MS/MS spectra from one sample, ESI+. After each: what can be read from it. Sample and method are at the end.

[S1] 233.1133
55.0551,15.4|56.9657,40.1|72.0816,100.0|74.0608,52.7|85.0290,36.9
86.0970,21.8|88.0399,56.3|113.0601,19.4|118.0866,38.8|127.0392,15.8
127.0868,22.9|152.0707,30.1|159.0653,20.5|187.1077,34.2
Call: [M+H]+ of C9H16N2O5; a weak lead is Aspartyl-Valine, CC(C)C(NC(=O)C(N)CC(=O)O)C(=O)O or something close to it. (p = 0.55). Collision energy 27.5.
Ranked candidates for C9H16N2O5 [M+H]+: Aspartyl-Valine, CC(C)C(NC(=O)C(N)CC(=O)O)C(=O)O (0.35); none of these (0.65)
Peaks: 55.0551 C4H7+; 72.0816 C4H10N+; 74.0608 C3H8NO+; 85.0290 C4H5O2+; 86.0970 C5H12N+; 88.0399 C3H6NO2+; 113.0601 C6H9O2+; 118.0866 C5H12NO2+; 127.0392 C6H7O3+; 127.0868 C6H11N2O+; 152.0707 C8H10NO2+ loss of CH7NO3; 159.0653 C7H11O4+ loss of C2H6N2O; 187.1077 C8H15N2O3+ loss of CH2O2

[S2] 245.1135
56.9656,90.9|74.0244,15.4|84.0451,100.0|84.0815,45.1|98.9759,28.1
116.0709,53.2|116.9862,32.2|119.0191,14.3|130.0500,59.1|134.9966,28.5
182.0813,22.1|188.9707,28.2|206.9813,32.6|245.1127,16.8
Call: Best ion formula, uncertain: C10H17N2O5+. Class: Carboxylic acids and derivatives. (p = 0.83). Collision energy 27.5.
Peaks: 74.0244 C2H4NO2+; 84.0451 C4H6NO+; 84.0815 C5H10N+; 116.0709 C5H10NO2+; 130.0500 C5H8NO3+; 182.0813 C9H12NO3+ loss of CH5NO2; 245.1127 C10H17N2O5+ (precursor)

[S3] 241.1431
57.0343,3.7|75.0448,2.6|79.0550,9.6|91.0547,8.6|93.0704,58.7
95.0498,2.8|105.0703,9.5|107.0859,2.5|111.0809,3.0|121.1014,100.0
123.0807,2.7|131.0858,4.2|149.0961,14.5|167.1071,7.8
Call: Likely formula C13H20O4 ([M+H]+, ion C13H21O4+). (p = 0.75). Collision energy 27.5.
Peaks: 79.0550 C6H7+; 91.0547 C7H7+; 93.0704 C7H9+; 105.0703 C8H9+; 121.1014 C9H13+; 131.0858 C10H11+; 149.0961 C10H13O+ loss of C3H8O3; 167.1071 C10H15O2+ loss of C3H6O2

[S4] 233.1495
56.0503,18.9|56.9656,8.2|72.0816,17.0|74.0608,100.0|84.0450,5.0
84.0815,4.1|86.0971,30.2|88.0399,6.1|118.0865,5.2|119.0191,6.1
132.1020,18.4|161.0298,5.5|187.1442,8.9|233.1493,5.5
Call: Likely formula C10H20N2O4 ([M+H]+, ion C10H21N2O4+). (p = 0.95). Collision energy 27.5.
Ranked candidates for C10H20N2O4 [M+H]+: Threonylleucine, CC(C)CC(NC(=O)C(N)C(C)O)C(=O)O (0.30); Thr-Ile, CCC(C)C(NC(=O)C(N)C(C)O)C(=O)O (0.10); none of these (0.60)
Peaks: 56.0503 C3H6N+; 72.0816 C4H10N+; 74.0608 C3H8NO+; 84.0450 C4H6NO+; 84.0815 C5H10N+; 86.0971 C5H12N+; 88.0399 C3H6NO2+; 118.0865 C5H12NO2+; 132.1020 C6H14NO2+; 187.1442 C9H19N2O2+ loss of CH2O2; 233.1493 C10H21N2O4+ (precursor)

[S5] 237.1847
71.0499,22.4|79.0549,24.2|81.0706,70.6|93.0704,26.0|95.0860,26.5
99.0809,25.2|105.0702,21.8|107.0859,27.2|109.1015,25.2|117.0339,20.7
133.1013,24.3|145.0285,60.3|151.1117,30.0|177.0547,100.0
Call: Likely formula C15H24O2 ([M+H]+, ion C15H25O2+). (p = 0.83). Collision energy 27.5.
Peaks: 71.0499 C4H7O+; 79.0549 C6H7+; 81.0706 C6H9+; 93.0704 C7H9+; 95.0860 C7H11+; 99.0809 C6H11O+; 105.0702 C8H9+; 107.0859 C8H11+; 109.1015 C8H13+; 133.1013 C10H13+; 151.1117 C10H15O+ loss of C5H10O

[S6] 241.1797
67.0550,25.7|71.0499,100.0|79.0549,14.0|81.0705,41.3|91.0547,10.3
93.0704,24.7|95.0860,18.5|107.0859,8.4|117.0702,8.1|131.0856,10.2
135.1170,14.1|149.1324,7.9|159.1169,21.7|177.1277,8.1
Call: Likely formula C14H24O3 ([M+H]+, ion C14H25O3+). (p = 0.86). Collision energy 27.5.
Ranked candidates for C14H24O3 [M+H]+: methyl 12-methoxydodeca-9,11-dienoate, COC=CC=CCCCCCCCC(=O)OC (0.21); none of these (0.79)
Peaks: 67.0550 C5H7+; 71.0499 C4H7O+; 79.0549 C6H7+; 81.0705 C6H9+; 91.0547 C7H7+; 93.0704 C7H9+; 95.0860 C7H11+; 107.0859 C8H11+; 117.0702 C9H9+; 131.0856 C10H11+; 135.1170 C10H15+; 149.1324 C11H17+ loss of C3H8O3; 159.1169 C12H15+ loss of C2H10O3; 177.1277 C12H17O+ loss of C2H8O2

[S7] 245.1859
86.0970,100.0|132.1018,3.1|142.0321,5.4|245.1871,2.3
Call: [M+H]+ of C12H24N2O3; a weak lead is Leucylleucine, CC(C)CC(N)C(=O)NC(CC(C)C)C(=O)O or something close to it. (p = 0.55). Collision energy 27.5.
Ranked candidates for C12H24N2O3 [M+H]+: Leucylleucine, CC(C)CC(N)C(=O)NC(CC(C)C)C(=O)O (0.55); H-Leu-Ile-OH, CCC(C)C(NC(=O)C(N)CC(C)C)C(=O)O (0.05); H-Ile-Leu-OH, CCC(C)C(N)C(=O)NC(CC(C)C)C(=O)O (0.04); Isoleucylisoleucine, CCC(C)C(N)C(=O)NC(C(=O)O)C(C)CC (0.03); none of these (0.33)
Peaks: 86.0970 C5H12N+; 245.1871 C12H25N2O3+ (precursor)

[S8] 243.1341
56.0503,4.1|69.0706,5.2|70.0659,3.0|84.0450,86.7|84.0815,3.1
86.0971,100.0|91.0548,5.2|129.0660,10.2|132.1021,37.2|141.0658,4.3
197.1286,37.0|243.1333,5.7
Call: Likely formula C11H18N2O4 ([M+H]+, ion C11H19N2O4+). Class: Carboxylic acids and derivatives. (p = 0.82). Collision energy 27.5.
Ranked candidates for C11H18N2O4 [M+H]+: 3-(5-butan-2-yl-3,6-dioxopiperazin-2-yl)propanoic acid, CCC(C)C1NC(=O)C(CCC(=O)O)NC1=O (0.07); PyroglutamylIsoleucine, CCC(C)C(NC(=O)C1CCC(=O)N1)C(=O)O (0.06); Pyroglutamylleucine, CC(C)CC(NC(=O)C1CCC(=O)N1)C(=O)O (0.05); none of these (0.82)
Peaks: 56.0503 C3H6N+; 69.0706 C5H9+; 84.0450 C4H6NO+; 86.0971 C5H12N+; 91.0548 C7H7+; 129.0660 C5H9N2O2+; 132.1021 C6H14NO2+; 141.0658 C6H9N2O2+; 197.1286 C10H17N2O2+ loss of CH2O2; 243.1333 C11H19N2O4+ (precursor)

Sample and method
Species named by the depositors: Albizia julibrissin
Mass spectrometer: Q Exactive
Title: Reference metabolome of Albizia julibrissin, several tissues, redundant spectra removed
